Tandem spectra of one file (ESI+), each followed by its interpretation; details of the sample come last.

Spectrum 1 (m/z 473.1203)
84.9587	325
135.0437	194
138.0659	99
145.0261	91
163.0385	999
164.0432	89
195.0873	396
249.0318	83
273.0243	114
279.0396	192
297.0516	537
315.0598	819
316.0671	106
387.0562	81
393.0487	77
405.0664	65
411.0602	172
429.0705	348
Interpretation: Tentative formulas, best first: C14H27N4O10P2+ 0.20. Observed at 129 s.

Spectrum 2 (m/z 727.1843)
163.0388	103	C9H7O3+
177.0543	111	C10H9O3+
215.0529	60	C7H12NaO6+
357.1085	46	C21H18NaO4+
357.1285	52	C18H22NaO6+
358.1288	38
359.0747	219	C18H15O8+
359.1226	59	C21H20NaO4+
360.0979	44
391.1025	999	C19H19O9+
392.1066	229
393.1118	42
425.0814	45	C20H18NaO9+
Interpretation: Ion C33H36NaO17+, likely [M+Na]+ of C33H36O17; structure open. Observed at 204 s.
Possible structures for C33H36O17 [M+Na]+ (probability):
COc1cc(C=CC(=O)OC2CC(O)(C(=O)OC3(C(=O)O)CC(O)C(O)C(OC(=O)C=Cc4ccc(O)c(O)c4)C3)CC(O)C2O)ccc1O (in silico) 0.13
COc1cc(C=CC(=O)OC2CC(OC(=O)C3(O)CC(O)C(O)C(OC(=O)C=Cc4ccc(O)c(O)c4)C3)(C(=O)O)CC(O)C2O)ccc1O (in silico) 0.04
other 0.83

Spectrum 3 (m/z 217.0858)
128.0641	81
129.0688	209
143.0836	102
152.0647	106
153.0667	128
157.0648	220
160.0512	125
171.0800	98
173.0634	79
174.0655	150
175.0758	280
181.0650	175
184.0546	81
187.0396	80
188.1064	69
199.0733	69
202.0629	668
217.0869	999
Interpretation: Precursor loses H2O to 199.0733, 2 H2O to 181.0650, CH2O2 to 171.0800, C2H4O2 to 157.0648. Tentative formulas, best first: C13H13O3+ 0.94. Under C13H13O3+: fragment formulas: 181.0650 C13H9O+, 175.0758 C11H11O2+, 171.0800 C12H11O+, 157.0648 C11H9O+, 129.0688 C10H9+. Observed at 220 s.

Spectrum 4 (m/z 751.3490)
85.0645	7	C5H9O+
163.0355	7	C7H8NaO3+
247.1164	21	C11H19O6+
251.1786	6	C19H23+
393.1707	9
431.1583	7
449.1688	7
589.2856	7	C28H45O13+
748.2775	7
749.3075	6
749.3947	7
751.3506	999	precursor
Interpretation: Best ion formula, uncertain: C36H56NaO15+. A better scan would help confirm this. Observed at 275 s.
Possible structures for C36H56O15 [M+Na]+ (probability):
C=C1C2CCC3C4(C)CC(OC5OC(CO)C(O)C(OC6OC(CO)C(O)C(O)C6O)C5OC(=O)CC(C)C)CC(C(=O)O)C4CCC3(C2)C1O 0.21
C=C1C2CCC3C4(C)CC(OC5OC(CO)C(OC6OC(CO)C(O)C(O)C6O)C(O)C5OC(=O)CC(C)C)CC(C(=O)O)C4CCC3(C2)C1O 0.07
other 0.72

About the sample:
Source: Coffea arabica
Instrument: maXis
Preparation in this study: Solid coffee extracted in ethanol-water 19:1, brewed coffee in ethanol-water 9:1 (FoodOmics protocol); sulfadimethoxine internal standard; C18 reverse-phase UHPLC, Bruker maXis Impact HD, ESI positive, MS/MS.
Latitude and longitude as deposited: 32.87 N, 117.23 W
Coffee form: ground
Material: solid coffee (ground or whole beans)
Extract: ethanol-water (19:1)
Method: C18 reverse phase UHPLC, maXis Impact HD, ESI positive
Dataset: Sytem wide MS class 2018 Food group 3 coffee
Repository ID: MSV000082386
